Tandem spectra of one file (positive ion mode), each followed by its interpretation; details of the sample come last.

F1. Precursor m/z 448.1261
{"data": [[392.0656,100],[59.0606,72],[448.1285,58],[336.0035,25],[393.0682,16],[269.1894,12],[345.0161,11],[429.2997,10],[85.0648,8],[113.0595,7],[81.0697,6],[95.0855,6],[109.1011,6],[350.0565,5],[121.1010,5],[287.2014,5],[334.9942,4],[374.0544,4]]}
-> Likely metal adduct ion. Confidence 0.50. Retention time: 6.3 min.

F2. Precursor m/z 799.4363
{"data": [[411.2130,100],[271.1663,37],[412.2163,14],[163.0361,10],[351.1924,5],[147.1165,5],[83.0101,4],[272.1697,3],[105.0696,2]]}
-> C46H64NaO10+; most likely C23H32O5 as [2M+Na]+. No structure assigned. Likely class: Prenol lipids. Another ion of the same compound would help confirm this. Confidence 0.81. Retention time: 6.3 min.
Peak formulas, by exact mass: m/z 147.1165 C11H15+; m/z 163.0361 C7H8NaO3+; m/z 271.1663 C16H24NaO2+; m/z 351.1924 C21H28NaO3+; m/z 411.2130 C23H32NaO5+

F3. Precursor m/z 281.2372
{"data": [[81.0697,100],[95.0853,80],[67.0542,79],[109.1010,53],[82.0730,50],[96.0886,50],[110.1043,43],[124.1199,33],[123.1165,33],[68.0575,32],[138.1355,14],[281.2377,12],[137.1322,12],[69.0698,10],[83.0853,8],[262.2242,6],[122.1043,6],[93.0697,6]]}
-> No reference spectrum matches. No confident formula. Fragments with one fitting formula: 81.0697 C6H9+, 69.0698 C5H9+, 67.0542 C5H7+. Retention time: 6.3 min.

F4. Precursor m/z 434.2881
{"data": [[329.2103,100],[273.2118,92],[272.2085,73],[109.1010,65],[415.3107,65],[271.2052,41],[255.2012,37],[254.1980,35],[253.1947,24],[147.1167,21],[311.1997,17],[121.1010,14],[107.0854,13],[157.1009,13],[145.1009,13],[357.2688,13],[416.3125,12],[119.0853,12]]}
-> C25H40NO5+; most likely C25H36O5 as [M+NH4]+. No structure assigned. Retention time: 6.4 min.

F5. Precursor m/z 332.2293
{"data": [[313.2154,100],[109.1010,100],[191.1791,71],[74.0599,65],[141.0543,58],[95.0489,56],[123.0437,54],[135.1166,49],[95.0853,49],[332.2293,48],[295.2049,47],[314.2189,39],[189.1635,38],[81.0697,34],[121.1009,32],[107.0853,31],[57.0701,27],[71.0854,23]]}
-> C21H31O3+; most likely C21H30O3 as [M+H]+. No structure assigned. What was isolated is the M+1 isotope of that ion. Confidence 0.89. Retention time: 6.4 min.

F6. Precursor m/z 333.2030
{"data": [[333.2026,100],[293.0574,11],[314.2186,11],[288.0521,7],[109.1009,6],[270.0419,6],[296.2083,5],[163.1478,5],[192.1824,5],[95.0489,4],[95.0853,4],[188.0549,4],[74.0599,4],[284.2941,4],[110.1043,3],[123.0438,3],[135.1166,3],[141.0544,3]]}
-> Ion formula probably C18H30NaO4+. This scan alone may not settle the call. Retention time: 6.4 min.

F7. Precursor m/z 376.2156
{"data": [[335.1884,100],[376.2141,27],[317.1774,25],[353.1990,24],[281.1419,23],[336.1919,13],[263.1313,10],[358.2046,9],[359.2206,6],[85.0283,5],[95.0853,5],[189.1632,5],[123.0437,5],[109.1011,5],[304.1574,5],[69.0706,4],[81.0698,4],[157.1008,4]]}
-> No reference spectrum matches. No confident formula. Fragments with one fitting formula: 123.0437 C7H7O2+, 95.0853 C7H11+, 85.0283 C4H5O2+. Retention time: 6.4 min.

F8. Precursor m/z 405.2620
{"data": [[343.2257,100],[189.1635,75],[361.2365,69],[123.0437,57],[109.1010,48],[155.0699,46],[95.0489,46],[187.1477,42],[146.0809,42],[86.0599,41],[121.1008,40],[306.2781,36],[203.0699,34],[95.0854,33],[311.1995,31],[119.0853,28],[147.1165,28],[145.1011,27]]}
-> Ion formula probably C24H37O5+. This scan alone may not settle the call. Confidence 0.81. Retention time: 6.4 min.
Peak formulas, by exact mass: m/z 95.0489 C6H7O+; m/z 95.0854 C7H11+; m/z 109.1010 C8H13+; m/z 119.0853 C9H11+; m/z 123.0437 C7H7O2+; m/z 145.1011 C11H13+; m/z 147.1165 C11H15+; m/z 155.0699 C8H11O3+; m/z 187.1477 C14H19+; m/z 189.1635 C14H21+; m/z 203.0699 C12H11O3+; m/z 311.1995 C21H27O2+ (C3H10O3 lost); m/z 343.2257 C22H31O3+ (C2H6O2 lost); m/z 361.2365 C22H33O4+ (C2H4O lost)

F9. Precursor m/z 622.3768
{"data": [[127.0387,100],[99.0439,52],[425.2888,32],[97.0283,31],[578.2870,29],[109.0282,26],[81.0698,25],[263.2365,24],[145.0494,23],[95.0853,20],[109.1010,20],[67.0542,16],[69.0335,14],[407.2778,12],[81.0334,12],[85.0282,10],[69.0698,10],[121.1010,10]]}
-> Tentatively CCCCCC=CCC=CCCCCCCCC(=O)OCC1OC(OC2OC(CO)C(O)C(O)C2O)C(O)C(O)C1O or a related isomer (C30H52O12, [M+NH4]+). Confidence 0.52. Retention time: 6.4 min.
Peak formulas, by exact mass: m/z 67.0542 C5H7+; m/z 69.0335 C4H5O+; m/z 69.0698 C5H9+; m/z 81.0334 C5H5O+; m/z 81.0698 C6H9+; m/z 85.0282 C4H5O2+; m/z 95.0853 C7H11+; m/z 97.0283 C5H5O2+; m/z 99.0439 C5H7O2+; m/z 109.0282 C6H5O2+; m/z 109.1010 C8H13+; m/z 127.0387 C6H7O3+; m/z 145.0494 C6H9O4+; m/z 263.2365 C18H31O+; m/z 425.2888 C24H41O6+ (C6H15NO6 lost)
Ranked candidates for C30H52O12 [M+NH4]+: CCCCCC=CCC=CCCCCCCCC(=O)OCC1(OC2OC(CO)C(O)C(O)C2O)OC(CO)C(O)C1O, p=0.06; CCCCCC=CCC=CCCCCCCCC(=O)OCC1OC(OC2(CO)OC(CO)C(O)C2O)C(O)C(O)C1O, p=0.06; CCCCCC=CCC=CCCCCCCCC(=O)OCC1OC(CO)(OC2OC(CO)C(O)C(O)C2O)C(O)C1O, p=0.03; CCCCCC=CCC=CCCCCCCCC(=O)OCC1OC(OC2OC(CO)C(O)C(O)C2O)C(O)C(O)C1O, p=0.03; not listed, p=0.82

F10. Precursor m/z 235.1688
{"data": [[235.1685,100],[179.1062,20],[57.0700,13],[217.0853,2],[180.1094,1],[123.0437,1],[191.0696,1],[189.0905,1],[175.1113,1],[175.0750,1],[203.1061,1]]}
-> [M+H]+ of C15H22O2, probably 3,5-Ditert-butyl-4-hydroxybenzaldehyde, CC(C)(C)c1cc(C=O)cc(C(C)(C)C)c1O. Confidence 0.87. Retention time: 6.5 min.
Peak formulas, by exact mass: m/z 57.0700 C4H9+ (C11H14O2 lost); m/z 123.0437 C7H7O2+ (C8H16 lost); m/z 179.1062 C11H15O2+ (C4H8 lost); m/z 235.1685 precursor
Ranked candidates for C15H22O2 [M+H]+: 3,5-Ditert-butyl-4-hydroxybenzaldehyde, CC(C)(C)c1cc(C=O)cc(C(C)(C)C)c1O, p=0.87; 3,5-Di-tert-butylsalicylaldehyde, CC(C)(C)c1cc(C=O)c(O)c(C(C)(C)C)c1, p=0.06; not listed, p=0.07

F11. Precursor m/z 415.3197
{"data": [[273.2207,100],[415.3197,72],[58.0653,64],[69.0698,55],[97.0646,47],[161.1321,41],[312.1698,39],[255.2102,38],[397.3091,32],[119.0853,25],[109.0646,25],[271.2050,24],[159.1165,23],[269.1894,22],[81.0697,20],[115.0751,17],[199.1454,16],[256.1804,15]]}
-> C27H43O3+; most likely C27H42O3 as [M+H]+. No structure assigned. Confidence 0.82. Retention time: 6.5 min.
Peak formulas, by exact mass: m/z 69.0698 C5H9+; m/z 81.0697 C6H9+; m/z 97.0646 C6H9O+; m/z 109.0646 C7H9O+; m/z 115.0751 C6H11O2+; m/z 119.0853 C9H11+; m/z 159.1165 C12H15+; m/z 161.1321 C12H17+; m/z 255.2102 C19H27+ (C8H16O3 lost); m/z 269.1894 C19H25O+ (C8H18O2 lost); m/z 271.2050 C19H27O+ (C8H16O2 lost); m/z 273.2207 C19H29O+ (C8H14O2 lost); m/z 397.3091 C27H41O2+ (H2O lost); m/z 415.3197 precursor
Ranked candidates for C27H42O3 [M+H]+: Smilagenone, CC1CCC2(OC1)OC1CC3C4CCC5CC(=O)CCC5(C)C4CCC3(C)C1C2C, p=0.17; not listed, p=0.83

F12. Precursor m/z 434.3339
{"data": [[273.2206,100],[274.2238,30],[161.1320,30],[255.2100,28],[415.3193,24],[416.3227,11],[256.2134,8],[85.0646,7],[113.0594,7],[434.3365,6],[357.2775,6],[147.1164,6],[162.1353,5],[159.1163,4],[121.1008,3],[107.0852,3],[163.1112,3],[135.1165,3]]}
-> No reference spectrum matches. No confident formula. Fragments with one fitting formula: 161.1320 C12H17+, 147.1164 C11H15+, 113.0594 C6H9O2+, 85.0646 C5H9O+. Retention time: 6.5 min.

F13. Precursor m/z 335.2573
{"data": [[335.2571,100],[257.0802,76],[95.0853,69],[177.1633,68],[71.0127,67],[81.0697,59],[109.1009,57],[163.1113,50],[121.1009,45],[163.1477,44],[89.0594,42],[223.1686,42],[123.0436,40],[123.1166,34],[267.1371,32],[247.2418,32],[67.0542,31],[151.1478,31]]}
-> Composition C21H35O3+; not identified further. Confidence 1.00. Retention time: 6.5 min.
Peak formulas, by exact mass: m/z 67.0542 C5H7+; m/z 71.0127 C3H3O2+; m/z 81.0697 C6H9+; m/z 95.0853 C7H11+; m/z 109.1009 C8H13+; m/z 123.0436 C7H7O2+; m/z 123.1166 C9H15+; m/z 151.1478 C11H19+ (C10H16O3 lost); m/z 163.1113 C11H15O+ (C10H20O2 lost); m/z 163.1477 C12H19+ (C9H16O3 lost); m/z 177.1633 C13H21+ (C8H14O3 lost); m/z 223.1686 C14H23O2+ (C7H12O lost); m/z 247.2418 C18H31+ (C3H4O3 lost); m/z 335.2571 precursor

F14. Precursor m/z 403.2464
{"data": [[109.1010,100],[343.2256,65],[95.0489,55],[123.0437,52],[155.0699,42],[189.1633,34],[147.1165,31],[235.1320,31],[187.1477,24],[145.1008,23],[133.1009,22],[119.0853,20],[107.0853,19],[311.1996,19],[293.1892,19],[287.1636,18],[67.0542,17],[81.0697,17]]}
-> C24H35O5+; most likely C24H34O5 as [M+H]+. No structure assigned. Likely class: Prenol lipids. Confidence 0.80. Retention time: 6.5 min.
Peak formulas, by exact mass: m/z 67.0542 C5H7+; m/z 81.0697 C6H9+; m/z 95.0489 C6H7O+; m/z 107.0853 C8H11+; m/z 109.1010 C8H13+; m/z 119.0853 C9H11+; m/z 123.0437 C7H7O2+; m/z 133.1009 C10H13+; m/z 145.1008 C11H13+; m/z 147.1165 C11H15+; m/z 155.0699 C8H11O3+; m/z 187.1477 C14H19+; m/z 189.1633 C14H21+; m/z 235.1320 C14H19O3+ (C10H16O2 lost); m/z 287.1636 C18H23O3+ (C6H12O2 lost); m/z 293.1892 C21H25O+ (C3H10O4 lost); m/z 311.1996 C21H27O2+ (C3H8O3 lost); m/z 343.2256 C22H31O3+ (C2H4O2 lost)

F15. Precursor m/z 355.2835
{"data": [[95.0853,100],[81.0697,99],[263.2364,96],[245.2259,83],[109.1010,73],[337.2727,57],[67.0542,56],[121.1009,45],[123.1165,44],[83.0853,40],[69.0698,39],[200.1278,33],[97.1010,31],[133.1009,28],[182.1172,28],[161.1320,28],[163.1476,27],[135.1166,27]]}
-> C21H39O4+; most likely C21H38O4 as [M+H]+. No structure assigned. Confidence 0.97. Retention time: 6.5 min.
Peak formulas, by exact mass: m/z 67.0542 C5H7+; m/z 69.0698 C5H9+; m/z 81.0697 C6H9+; m/z 83.0853 C6H11+; m/z 95.0853 C7H11+; m/z 97.1010 C7H13+; m/z 109.1010 C8H13+; m/z 123.1165 C9H15+; m/z 133.1009 C10H13+; m/z 135.1166 C10H15+; m/z 161.1320 C12H17+ (C9H22O4 lost); m/z 163.1476 C12H19+ (C9H20O4 lost); m/z 245.2259 C18H29+ (C3H10O4 lost); m/z 263.2364 C18H31O+ (C3H8O3 lost); m/z 337.2727 C21H37O3+ (H2O lost)

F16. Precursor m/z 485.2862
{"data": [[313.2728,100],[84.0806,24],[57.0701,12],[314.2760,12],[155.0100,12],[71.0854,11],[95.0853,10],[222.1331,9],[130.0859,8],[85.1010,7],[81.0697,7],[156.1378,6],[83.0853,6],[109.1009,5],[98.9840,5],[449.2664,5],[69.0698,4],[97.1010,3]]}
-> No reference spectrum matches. No confident formula. Fragments with one fitting formula: 156.1378 C9H18NO+, 130.0859 C6H12NO2+, 109.1009 C8H13+, 95.0853 C7H11+, 85.1010 C6H13+, 84.0806 C5H10N+, 83.0853 C6H11+, 81.0697 C6H9+, 71.0854 C5H11+, 57.0701 C4H9+. Retention time: 6.6 min.

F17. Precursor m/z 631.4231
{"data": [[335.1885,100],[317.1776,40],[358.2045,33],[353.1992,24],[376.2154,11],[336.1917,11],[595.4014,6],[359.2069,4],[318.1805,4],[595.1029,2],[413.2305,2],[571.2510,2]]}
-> Ion formula probably C33H60NO10+. What was isolated is the M+1 isotope of that ion. Retention time: 6.6 min.

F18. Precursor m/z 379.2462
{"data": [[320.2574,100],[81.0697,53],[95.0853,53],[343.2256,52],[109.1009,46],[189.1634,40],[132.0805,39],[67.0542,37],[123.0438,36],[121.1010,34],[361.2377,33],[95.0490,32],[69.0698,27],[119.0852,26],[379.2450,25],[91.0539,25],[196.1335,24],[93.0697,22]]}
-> C22H35O5+; most likely C22H34O5 as [M+H]+. No structure assigned. Confidence 0.94. Retention time: 6.6 min.
Peak formulas, by exact mass: m/z 67.0542 C5H7+; m/z 69.0698 C5H9+; m/z 81.0697 C6H9+; m/z 91.0539 C7H7+; m/z 93.0697 C7H9+; m/z 95.0490 C6H7O+; m/z 95.0853 C7H11+; m/z 109.1009 C8H13+; m/z 119.0852 C9H11+; m/z 123.0438 C7H7O2+; m/z 189.1634 C14H21+ (C8H14O5 lost); m/z 343.2256 C22H31O3+ (2 H2O lost); m/z 361.2377 C22H33O4+ (H2O lost); m/z 379.2450 precursor

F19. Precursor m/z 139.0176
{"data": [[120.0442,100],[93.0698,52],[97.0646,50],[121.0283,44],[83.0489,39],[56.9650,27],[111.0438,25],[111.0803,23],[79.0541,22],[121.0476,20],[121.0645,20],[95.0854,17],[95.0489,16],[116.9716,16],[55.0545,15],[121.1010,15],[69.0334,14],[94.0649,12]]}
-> Likely calcium adduct ion: CaC4H7N2O+. This scan alone may not settle the call. Confidence 0.77. Retention time: 6.6 min.

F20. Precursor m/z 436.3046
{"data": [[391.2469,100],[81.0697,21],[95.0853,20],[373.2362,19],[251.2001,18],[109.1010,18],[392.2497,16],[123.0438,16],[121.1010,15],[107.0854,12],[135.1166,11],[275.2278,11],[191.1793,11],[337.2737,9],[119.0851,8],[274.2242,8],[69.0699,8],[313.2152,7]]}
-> C25H42NO5+; most likely C25H38O5 as [M+NH4]+. No structure assigned. Confidence 0.77. Retention time: 6.6 min.
Peak formulas, by exact mass: m/z 69.0699 C5H9+; m/z 81.0697 C6H9+; m/z 95.0853 C7H11+; m/z 107.0854 C8H11+; m/z 109.1010 C8H13+; m/z 119.0851 C9H11+; m/z 123.0438 C7H7O2+; m/z 135.1166 C10H15+; m/z 191.1793 C14H23+; m/z 251.2001 C16H27O2+ (C9H15NO3 lost); m/z 337.2737 C21H37O3+ (C4H5NO2 lost); m/z 373.2362 C23H33O4+ (C2H9NO lost); m/z 391.2469 C23H35O5+ (C2H7N lost)

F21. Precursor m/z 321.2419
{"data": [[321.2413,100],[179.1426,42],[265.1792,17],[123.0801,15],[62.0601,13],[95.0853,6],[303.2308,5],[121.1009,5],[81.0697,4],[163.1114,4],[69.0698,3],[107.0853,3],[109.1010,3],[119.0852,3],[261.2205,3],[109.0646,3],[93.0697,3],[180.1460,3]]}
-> Tentatively the lipid FA 20:4;O (C20H32O3, [M+H]+). Confidence 0.52. Retention time: 6.6 min.
Peak formulas, by exact mass: m/z 69.0698 C5H9+; m/z 81.0697 C6H9+; m/z 93.0697 C7H9+; m/z 95.0853 C7H11+; m/z 107.0853 C8H11+; m/z 109.0646 C7H9O+; m/z 109.1010 C8H13+; m/z 119.0852 C9H11+; m/z 123.0801 C8H11O+ (C12H22O2 lost); m/z 163.1114 C11H15O+ (C9H18O2 lost); m/z 179.1426 C12H19O+ (C8H14O2 lost); m/z 261.2205 C18H29O+ (C2H4O2 lost); m/z 265.1792 C16H25O3+ (C4H8 lost); m/z 303.2308 C20H31O2+ (H2O lost); m/z 321.2413 precursor

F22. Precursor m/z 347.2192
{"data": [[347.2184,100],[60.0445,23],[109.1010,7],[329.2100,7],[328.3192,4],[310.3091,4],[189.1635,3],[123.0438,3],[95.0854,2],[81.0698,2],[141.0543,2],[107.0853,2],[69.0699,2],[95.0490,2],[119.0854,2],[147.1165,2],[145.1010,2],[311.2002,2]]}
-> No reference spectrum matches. No confident formula. Fragments with one fitting formula: 147.1165 C11H15+, 145.1010 C11H13+, 141.0543 C7H9O3+, 123.0438 C7H7O2+, 119.0854 C9H11+, 109.1010 C8H13+, 107.0853 C8H11+, 95.0854 C7H11+, 95.0490 C6H7O+, 81.0698 C6H9+, 69.0699 C5H9+, 60.0445 C2H6NO+. Retention time: 6.6 min.

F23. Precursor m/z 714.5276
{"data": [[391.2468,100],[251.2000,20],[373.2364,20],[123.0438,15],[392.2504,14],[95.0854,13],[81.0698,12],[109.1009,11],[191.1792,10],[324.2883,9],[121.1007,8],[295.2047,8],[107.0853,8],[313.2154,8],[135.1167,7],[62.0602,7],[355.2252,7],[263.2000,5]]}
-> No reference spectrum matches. Formula candidates: C43H72NO7+, score 0.67. The first would be C43H71NO7 as [M+H]+. Assuming C43H72NO7+: fragments: 391.2468 C23H35O5+, 373.2364 C23H33O4+, 355.2252 C23H31O3+, 324.2883 C20H38NO2+, 313.2154 C21H29O2+, 295.2047 C21H27O+, 263.2000 C17H27O2+, 251.2000 C16H27O2+, 191.1792 C14H23+, 135.1167 C10H15+, 123.0438 C7H7O2+, 109.1009 C8H13+, 107.0853 C8H11+, 95.0854 C7H11+, 81.0698 C6H9+, 62.0602 C2H8NO+. Retention time: 6.6 min.

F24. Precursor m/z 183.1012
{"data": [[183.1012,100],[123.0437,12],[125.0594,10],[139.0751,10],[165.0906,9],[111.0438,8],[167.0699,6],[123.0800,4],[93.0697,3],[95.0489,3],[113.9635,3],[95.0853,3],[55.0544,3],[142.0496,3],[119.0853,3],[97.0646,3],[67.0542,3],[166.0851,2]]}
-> C10H15O3+; most likely C10H14O3 as [M+H]+. No structure assigned. Confidence 0.87. Retention time: 6.6 min.
Peak formulas, by exact mass: m/z 55.0544 C4H7+ (C6H8O3 lost); m/z 67.0542 C5H7+ (C5H8O3 lost); m/z 93.0697 C7H9+ (C3H6O3 lost); m/z 95.0489 C6H7O+ (C4H8O2 lost); m/z 95.0853 C7H11+ (C3H4O3 lost); m/z 97.0646 C6H9O+ (C4H6O2 lost); m/z 111.0438 C6H7O2+ (C4H8O lost); m/z 119.0853 C9H11+ (CH2O2 + H2O lost); m/z 123.0437 C7H7O2+ (C3H8O lost); m/z 123.0800 C8H11O+ (C2H4O2 lost); m/z 125.0594 C7H9O2+ (C3H6O lost); m/z 139.0751 C8H11O2+ (C2H4O lost); m/z 165.0906 C10H13O2+ (H2O lost); m/z 167.0699 C9H11O3+ (CH4 lost); m/z 183.1012 precursor

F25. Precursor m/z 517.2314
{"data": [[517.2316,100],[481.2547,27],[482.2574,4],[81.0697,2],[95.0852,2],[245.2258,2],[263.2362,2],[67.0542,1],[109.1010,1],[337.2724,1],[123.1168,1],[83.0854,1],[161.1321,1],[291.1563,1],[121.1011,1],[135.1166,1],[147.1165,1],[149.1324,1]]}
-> C27H39ClNaO6+; most likely C27H39ClO6 as [M+Na]+. No structure assigned. Confidence 0.81. Retention time: 6.6 min.
Peak formulas, by exact mass: m/z 67.0542 C5H7+; m/z 81.0697 C6H9+; m/z 95.0852 C7H11+; m/z 109.1010 C8H13+; m/z 245.2258 C18H29+; m/z 263.2362 C18H31O+; m/z 481.2547 C27H38NaO6+ (HCl lost); m/z 517.2316 precursor

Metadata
Species: Alternaria
Acquired on: Q Exactive
Method: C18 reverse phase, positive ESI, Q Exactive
Extract: ethyl acetate
Material: fungal culture extract
Time: 3 weeks
Title: Chemical and Genetic Fungal Diversity
